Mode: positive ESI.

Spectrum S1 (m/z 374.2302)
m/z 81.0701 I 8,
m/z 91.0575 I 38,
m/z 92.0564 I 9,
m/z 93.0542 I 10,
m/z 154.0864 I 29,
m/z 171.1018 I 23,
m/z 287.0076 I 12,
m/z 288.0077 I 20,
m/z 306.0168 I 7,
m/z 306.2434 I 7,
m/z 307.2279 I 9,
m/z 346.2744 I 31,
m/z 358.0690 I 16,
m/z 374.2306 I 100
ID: By mass alone: 171.1018 C9H15O3+, 154.0864 C8H12NO2+, 93.0542 C3H9O3+, 81.0701 C6H9+. Observed at 11.0 min.

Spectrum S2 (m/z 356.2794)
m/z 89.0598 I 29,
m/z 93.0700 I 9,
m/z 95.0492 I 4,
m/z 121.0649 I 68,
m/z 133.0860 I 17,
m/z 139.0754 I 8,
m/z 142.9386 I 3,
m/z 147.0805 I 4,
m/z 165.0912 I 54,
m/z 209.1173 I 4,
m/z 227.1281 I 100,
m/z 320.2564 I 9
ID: [M+NH4]+ of C20H34O4; best candidate, uncertain: CC(C)(C)CC(C)(C)c1ccc(OCCOCCOCCO)cc1. Class: Benzene and substituted derivatives. Confidence 0.63. Observed at 10.9 min.
Structure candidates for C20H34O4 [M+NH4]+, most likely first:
  CC(C)(C)CC(C)(C)c1ccc(OCCOCCOCCO)cc1 0.63
  CCCCCC(C)(C)c1ccc(OCCOCCOCCO)cc1 0.06
  something else 0.31
Peaks:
  93.0700 C7H9+
  121.0649 C8H9O+
  139.0754 C8H11O2+
  147.0805 C10H11O+
  165.0912 C10H13O2+
  227.1281 C12H19O4+

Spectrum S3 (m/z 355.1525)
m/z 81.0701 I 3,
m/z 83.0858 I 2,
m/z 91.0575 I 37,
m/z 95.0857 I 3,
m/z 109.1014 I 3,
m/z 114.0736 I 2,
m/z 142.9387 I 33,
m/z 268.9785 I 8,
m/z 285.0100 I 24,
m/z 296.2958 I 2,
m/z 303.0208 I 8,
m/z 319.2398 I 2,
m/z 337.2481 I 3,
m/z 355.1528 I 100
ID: By mass alone: 109.1014 C8H13+, 95.0857 C7H11+, 83.0858 C6H11+, 81.0701 C6H9+. Observed at 11.0 min.

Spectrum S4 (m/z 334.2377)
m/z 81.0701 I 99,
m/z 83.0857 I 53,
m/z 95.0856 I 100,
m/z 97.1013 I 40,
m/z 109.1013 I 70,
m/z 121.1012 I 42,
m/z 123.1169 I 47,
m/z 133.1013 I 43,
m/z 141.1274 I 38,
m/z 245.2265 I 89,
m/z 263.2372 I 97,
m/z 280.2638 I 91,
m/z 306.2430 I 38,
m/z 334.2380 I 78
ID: Tentative composition C20H32NO3+. Confidence 0.82. Observed at 11.0 min.
Peaks:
  81.0701 C6H9+
  83.0857 C6H11+
  95.0856 C7H11+
  97.1013 C7H13+
  109.1013 C8H13+
  121.1012 C9H13+
  123.1169 C9H15+
  133.1013 C10H13+
  141.1274 C9H17O+
  245.2265 C18H29+ (C2H3NO3 lost)
  263.2372 C18H31O+ (C2HNO2 lost)
  306.2430 C19H32NO2+ (CO lost)
  334.2380 C20H32NO3+ precursor

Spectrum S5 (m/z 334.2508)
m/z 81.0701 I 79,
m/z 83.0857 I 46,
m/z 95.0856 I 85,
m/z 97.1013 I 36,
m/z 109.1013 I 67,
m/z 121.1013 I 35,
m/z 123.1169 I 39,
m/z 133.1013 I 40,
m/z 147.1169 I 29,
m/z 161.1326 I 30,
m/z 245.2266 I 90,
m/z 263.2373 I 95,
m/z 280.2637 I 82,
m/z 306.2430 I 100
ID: By mass alone: 161.1326 C12H17+, 147.1169 C11H15+, 133.1013 C10H13+, 123.1169 C9H15+, 121.1013 C9H13+, 109.1013 C8H13+, 97.1013 C7H13+, 95.0856 C7H11+, 83.0857 C6H11+, 81.0701 C6H9+. Observed at 10.9 min.

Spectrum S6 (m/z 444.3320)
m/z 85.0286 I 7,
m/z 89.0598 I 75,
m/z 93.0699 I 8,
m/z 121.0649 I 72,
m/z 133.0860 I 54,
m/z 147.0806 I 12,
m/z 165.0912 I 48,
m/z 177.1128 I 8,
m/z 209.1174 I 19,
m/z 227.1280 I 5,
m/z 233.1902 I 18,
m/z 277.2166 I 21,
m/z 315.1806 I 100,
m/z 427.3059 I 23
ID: Likely CC(C)(C)CC(C)(C)c1ccc(OCCOCCOCCOCCOCCO)cc1 (C24H42O6, [M+NH4]+). Class: Benzene and substituted derivatives. Confidence 0.76. Observed at 10.9 min.
Structure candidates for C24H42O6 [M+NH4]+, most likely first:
  CC(C)(C)CC(C)(C)c1ccc(OCCOCCOCCOCCOCCO)cc1 0.76
  something else 0.24
Peaks:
  85.0286 C4H5O2+
  93.0699 C7H9+
  121.0649 C8H9O+
  147.0806 C10H11O+
  165.0912 C10H13O2+
  209.1174 C12H17O3+
  227.1280 C12H19O4+
  233.1902 C16H25O+
  315.1806 C16H27O6+
  427.3059 C24H43O6+ (NH3 lost)

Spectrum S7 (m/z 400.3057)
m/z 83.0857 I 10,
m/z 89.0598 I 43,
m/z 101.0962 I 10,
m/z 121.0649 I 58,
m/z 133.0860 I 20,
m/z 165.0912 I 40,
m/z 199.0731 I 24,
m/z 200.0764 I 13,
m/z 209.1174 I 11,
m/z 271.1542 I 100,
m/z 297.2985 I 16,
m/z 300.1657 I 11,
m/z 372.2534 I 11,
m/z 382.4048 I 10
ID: Tentatively Triton X-45(n=4), CC(C)(C)CC(C)(C)c1ccc(OCCOCCOCCOCCO)cc1 or a related isomer (C22H38O5, [M+NH4]+). Confidence 0.51. Observed at 10.9 min.
Structure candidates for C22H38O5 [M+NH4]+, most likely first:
  Triton X-45(n=4), CC(C)(C)CC(C)(C)c1ccc(OCCOCCOCCOCCO)cc1 0.35
  something else 0.65
Peaks:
  83.0857 C6H11+
  101.0962 C6H13O+
  121.0649 C8H9O+
  165.0912 C10H13O2+
  209.1174 C12H17O3+
  271.1542 C14H23O5+

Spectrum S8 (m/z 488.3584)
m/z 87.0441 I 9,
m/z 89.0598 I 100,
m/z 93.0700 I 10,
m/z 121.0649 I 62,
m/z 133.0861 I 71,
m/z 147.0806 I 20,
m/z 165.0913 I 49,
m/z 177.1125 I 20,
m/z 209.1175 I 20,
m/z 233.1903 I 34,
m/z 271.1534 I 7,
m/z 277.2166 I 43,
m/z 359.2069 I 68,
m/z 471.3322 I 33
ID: Likely CC(C)(C)CC(C)(C)c1ccc(OCCOCCOCCOCCOCCOCCO)cc1 (C26H46O7, [M+NH4]+). Class: Benzene and substituted derivatives. Confidence 0.78. Observed at 10.9 min.
Structure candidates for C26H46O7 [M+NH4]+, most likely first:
  CC(C)(C)CC(C)(C)c1ccc(OCCOCCOCCOCCOCCOCCO)cc1 0.78
  something else 0.22
Peaks:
  87.0441 C4H7O2+
  93.0700 C7H9+
  121.0649 C8H9O+
  147.0806 C10H11O+
  165.0913 C10H13O2+
  209.1175 C12H17O3+
  233.1903 C16H25O+
  271.1534 C14H23O5+
  359.2069 C18H31O7+
  471.3322 C26H47O7+ (NH3 lost)

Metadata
Source given for the study: environmental samples
Instrument: Q Exactive
This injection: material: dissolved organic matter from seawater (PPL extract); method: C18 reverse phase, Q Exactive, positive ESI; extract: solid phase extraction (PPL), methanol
Study: Lab ETNP 2017 and 2018
MassIVE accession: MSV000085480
